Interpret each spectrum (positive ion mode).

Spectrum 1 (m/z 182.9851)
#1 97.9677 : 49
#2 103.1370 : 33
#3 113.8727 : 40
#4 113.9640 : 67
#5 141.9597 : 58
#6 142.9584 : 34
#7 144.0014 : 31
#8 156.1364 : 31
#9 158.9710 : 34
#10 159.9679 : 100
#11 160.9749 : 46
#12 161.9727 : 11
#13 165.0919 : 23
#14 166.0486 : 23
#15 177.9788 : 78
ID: Likely inorganic or metal-containing ion. Retention 51 s.

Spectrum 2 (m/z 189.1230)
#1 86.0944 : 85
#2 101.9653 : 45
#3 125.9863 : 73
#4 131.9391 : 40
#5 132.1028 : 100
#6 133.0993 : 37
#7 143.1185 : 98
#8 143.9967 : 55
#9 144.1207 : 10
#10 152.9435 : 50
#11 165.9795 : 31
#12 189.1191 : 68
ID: Precursor loses CH2O2 to 143.1185. Small ions: 132.1028 C6H14NO2+. No formula scored well. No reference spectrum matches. Retention 49 s.

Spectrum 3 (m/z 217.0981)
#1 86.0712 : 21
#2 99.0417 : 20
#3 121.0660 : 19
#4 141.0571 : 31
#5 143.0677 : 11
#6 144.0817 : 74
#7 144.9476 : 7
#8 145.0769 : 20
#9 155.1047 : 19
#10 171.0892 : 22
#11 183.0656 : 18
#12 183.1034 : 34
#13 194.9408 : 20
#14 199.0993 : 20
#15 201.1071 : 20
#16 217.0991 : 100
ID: Fragment formulas: 145.0769 C9H9N2+, 144.0817 C10H10N+. Likely formula C12H12N2O2 ([M+H]+, ion C12H13N2O2+). Retention 121 s.

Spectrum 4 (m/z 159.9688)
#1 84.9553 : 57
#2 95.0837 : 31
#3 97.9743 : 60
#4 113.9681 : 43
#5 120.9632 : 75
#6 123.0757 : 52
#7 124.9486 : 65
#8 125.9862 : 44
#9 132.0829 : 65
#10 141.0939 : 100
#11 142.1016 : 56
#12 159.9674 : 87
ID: Best ion formula, uncertain: C4H2NO4S+. This scan alone may not settle the call. Much of the strong signal is not assigned to this ion. Retention 88 s.

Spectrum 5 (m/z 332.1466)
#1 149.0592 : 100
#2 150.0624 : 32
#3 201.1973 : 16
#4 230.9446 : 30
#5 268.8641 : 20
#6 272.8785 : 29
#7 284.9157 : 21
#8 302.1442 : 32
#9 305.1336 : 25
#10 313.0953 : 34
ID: Precursor loses HCN to 305.1336. Best ion formula, uncertain: C18H22NO5+. This scan alone may not settle the call. Much of the strong signal is not assigned to this ion. Retention 102 s.

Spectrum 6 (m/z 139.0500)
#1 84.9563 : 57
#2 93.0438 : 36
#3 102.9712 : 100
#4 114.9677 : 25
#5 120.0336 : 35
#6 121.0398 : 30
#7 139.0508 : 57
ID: Precursor loses H2O to 121.0398, CH2O2 to 93.0438. Fragment formulas: 121.0398 C6H5N2O+, 93.0438 C5H5N2+. Likely formula C6H6N2O2 ([M+H]+, ion C6H7N2O2+). Much of the strong signal is not assigned to this ion. Retention 63 s.

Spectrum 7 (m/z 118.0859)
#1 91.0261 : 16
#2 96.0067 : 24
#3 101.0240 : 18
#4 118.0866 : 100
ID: Composition C5H12NO2+; not identified further. This scan alone may not settle the call. Retention 66 s.

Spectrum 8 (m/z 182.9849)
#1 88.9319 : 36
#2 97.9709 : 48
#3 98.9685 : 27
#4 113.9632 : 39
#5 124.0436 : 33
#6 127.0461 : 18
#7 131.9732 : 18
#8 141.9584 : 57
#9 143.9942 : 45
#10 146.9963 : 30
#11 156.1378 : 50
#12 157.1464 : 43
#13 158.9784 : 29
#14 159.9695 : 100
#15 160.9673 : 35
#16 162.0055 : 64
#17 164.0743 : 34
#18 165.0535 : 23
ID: Likely inorganic or metal-containing ion. This scan alone may not settle the call. Retention 54 s.

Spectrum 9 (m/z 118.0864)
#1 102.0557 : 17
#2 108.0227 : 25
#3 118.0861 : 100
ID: Best ion formula, uncertain: C5H12NO2+. This scan alone may not settle the call. Retention 48 s.

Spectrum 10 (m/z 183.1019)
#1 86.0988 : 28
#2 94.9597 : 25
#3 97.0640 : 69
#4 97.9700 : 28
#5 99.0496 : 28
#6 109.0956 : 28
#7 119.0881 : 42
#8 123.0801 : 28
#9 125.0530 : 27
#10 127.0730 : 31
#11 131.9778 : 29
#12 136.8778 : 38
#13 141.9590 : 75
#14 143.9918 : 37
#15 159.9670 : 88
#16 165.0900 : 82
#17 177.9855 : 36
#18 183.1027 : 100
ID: Precursor loses H2O to 165.0900, C2H4O2 to 123.0801. Best ion formula, uncertain: C10H15O3+. This scan alone may not settle the call. Much of the strong signal is not assigned to this ion. Retention 121 s.

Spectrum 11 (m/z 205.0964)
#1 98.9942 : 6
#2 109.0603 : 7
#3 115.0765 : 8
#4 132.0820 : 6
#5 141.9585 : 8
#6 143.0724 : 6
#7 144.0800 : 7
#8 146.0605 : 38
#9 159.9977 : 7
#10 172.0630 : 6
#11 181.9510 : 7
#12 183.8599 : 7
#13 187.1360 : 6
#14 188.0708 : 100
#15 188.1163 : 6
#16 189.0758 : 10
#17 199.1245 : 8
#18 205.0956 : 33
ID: Precursor loses NH3 to 188.0708. Fragments: 188.0708 C11H10NO2+, 146.0605 C9H8NO+. Likely formula C11H12N2O2 ([M+H]+, ion C11H13N2O2+). Retention 62 s.
Ranked candidates for C11H12N2O2 [M+H]+: Tryptophan, NC(Cc1c[nH]c2ccccc12)C(=O)O (0.24); 2-(1H-indol-3-ylmethylamino)acetic acid, O=C(O)CNCc1c[nH]c2ccccc12 (0.03); none of these (0.73)

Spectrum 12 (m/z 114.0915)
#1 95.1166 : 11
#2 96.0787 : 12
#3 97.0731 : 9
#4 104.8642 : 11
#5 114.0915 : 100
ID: Best ion formula, uncertain: C6H12NO+. Retention 84 s.

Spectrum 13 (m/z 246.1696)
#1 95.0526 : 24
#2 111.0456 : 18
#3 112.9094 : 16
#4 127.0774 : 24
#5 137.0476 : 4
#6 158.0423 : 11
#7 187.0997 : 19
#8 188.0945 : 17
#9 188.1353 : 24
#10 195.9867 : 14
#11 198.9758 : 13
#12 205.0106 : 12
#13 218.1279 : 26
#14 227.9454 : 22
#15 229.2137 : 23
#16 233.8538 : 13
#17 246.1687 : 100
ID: Best ion formula, uncertain: C12H24NO4+. This scan alone may not settle the call. Much of the strong signal is not assigned to this ion. Retention 118 s.

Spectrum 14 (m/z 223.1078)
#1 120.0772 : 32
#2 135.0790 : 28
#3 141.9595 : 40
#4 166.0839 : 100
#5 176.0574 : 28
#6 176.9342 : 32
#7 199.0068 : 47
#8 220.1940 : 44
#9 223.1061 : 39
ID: Composition C11H15N2O3+; not identified further. This scan alone may not settle the call. Much of the strong signal is not assigned to this ion. Retention 79 s.

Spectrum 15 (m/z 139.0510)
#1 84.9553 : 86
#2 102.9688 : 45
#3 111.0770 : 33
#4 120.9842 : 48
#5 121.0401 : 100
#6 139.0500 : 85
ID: Precursor loses H2O to 121.0401. Composition C6H7N2O2+; not identified further. This scan alone may not settle the call. Retention 68 s.

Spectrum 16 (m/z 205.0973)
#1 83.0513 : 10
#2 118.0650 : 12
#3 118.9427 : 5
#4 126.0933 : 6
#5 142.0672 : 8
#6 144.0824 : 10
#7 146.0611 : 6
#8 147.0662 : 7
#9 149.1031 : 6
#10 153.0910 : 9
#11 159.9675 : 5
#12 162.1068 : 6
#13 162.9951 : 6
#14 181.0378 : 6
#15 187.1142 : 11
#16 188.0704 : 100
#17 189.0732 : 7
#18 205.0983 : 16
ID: Precursor loses NH3 to 188.0704. Likely formula C11H12N2O2 ([M+H]+, ion C11H13N2O2+). Retention 60 s.

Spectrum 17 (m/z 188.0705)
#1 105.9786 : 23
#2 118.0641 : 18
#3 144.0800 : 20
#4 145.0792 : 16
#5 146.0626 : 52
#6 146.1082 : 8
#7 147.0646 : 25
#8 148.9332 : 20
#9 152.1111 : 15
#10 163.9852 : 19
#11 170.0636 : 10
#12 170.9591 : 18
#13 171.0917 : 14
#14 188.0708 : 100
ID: Precursor loses CO2 to 144.0800. Main product ions: 144.0800 C10H10N+, 118.0641 C8H8N+. Composition C11H10NO2+; not identified further. Much of the strong signal is not assigned to this ion. Retention 63 s.

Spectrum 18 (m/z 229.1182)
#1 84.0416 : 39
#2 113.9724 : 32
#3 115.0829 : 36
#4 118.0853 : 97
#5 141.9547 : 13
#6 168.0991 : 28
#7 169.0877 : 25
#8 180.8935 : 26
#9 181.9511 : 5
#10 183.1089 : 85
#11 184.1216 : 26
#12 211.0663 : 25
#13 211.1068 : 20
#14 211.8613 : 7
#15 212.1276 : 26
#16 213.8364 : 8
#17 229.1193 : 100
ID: Precursor loses H2O to 211.1068. Fragment formulas: 211.1068 C10H15N2O3+, 118.0853 C5H12NO2+. Likely formula C10H16N2O4 ([M+H]+, ion C10H17N2O4+). Retention 71 s.

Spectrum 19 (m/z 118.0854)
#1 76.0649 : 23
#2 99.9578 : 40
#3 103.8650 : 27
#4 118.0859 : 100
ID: Best ion formula, uncertain: C5H12NO2+. This scan alone may not settle the call. Retention 104 s.

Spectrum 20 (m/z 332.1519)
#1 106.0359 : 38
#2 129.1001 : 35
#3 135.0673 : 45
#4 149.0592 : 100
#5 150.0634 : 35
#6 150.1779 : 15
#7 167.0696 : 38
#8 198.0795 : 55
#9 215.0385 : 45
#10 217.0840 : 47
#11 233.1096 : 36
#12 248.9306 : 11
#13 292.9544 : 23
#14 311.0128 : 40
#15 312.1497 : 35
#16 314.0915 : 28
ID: Best ion formula, uncertain: C18H22NO5+. This scan alone may not settle the call. Much of the strong signal is not assigned to this ion. Retention 114 s.

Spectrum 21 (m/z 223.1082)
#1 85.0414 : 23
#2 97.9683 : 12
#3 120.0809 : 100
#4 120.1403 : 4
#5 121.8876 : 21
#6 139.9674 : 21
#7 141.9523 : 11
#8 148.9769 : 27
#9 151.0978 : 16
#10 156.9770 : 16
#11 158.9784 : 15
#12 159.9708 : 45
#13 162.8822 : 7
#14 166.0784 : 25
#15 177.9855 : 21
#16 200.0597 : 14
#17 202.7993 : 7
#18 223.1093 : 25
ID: Best ion formula, uncertain: C11H15N2O3+. This scan alone may not settle the call. Much of the strong signal is not assigned to this ion. Retention 60 s.

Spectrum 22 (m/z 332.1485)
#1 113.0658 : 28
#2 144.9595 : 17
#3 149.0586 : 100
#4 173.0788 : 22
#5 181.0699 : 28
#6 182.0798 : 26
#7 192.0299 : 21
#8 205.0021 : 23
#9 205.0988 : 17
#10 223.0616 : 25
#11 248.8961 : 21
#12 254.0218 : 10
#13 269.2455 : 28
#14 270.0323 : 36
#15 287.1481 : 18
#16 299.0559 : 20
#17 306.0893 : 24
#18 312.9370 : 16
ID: Best ion formula, uncertain: C18H22NO5+. This scan alone may not settle the call. Much of the strong signal is not assigned to this ion. Retention 75 s.

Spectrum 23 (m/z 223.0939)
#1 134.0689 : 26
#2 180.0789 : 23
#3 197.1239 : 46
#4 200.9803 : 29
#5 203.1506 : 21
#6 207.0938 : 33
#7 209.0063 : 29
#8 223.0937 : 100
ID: Composition C10H16NaO4+; not identified further. Another ion of the same compound would help confirm this. Retention 121 s.

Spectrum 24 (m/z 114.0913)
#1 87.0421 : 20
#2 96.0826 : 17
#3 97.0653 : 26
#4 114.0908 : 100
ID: Precursor loses NH3 to 97.0653. Composition C6H12NO+; not identified further. Retention 69 s.

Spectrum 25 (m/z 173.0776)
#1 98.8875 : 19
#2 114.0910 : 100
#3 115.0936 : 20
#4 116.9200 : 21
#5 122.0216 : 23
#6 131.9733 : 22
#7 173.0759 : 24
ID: Best ion formula, uncertain: C6H14NaO4+. Another ion of the same compound would help confirm this. Much of the strong signal is not assigned to this ion. Retention 93 s.

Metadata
Species: Homo sapiens
Mass spectrometer: maXis
Sample: material: skin swab, Foot; method: C18 positive ESI, maXis Q-TOF; treatment: common beauty products applied; time: week 5.5; clinical group: healthy
Project: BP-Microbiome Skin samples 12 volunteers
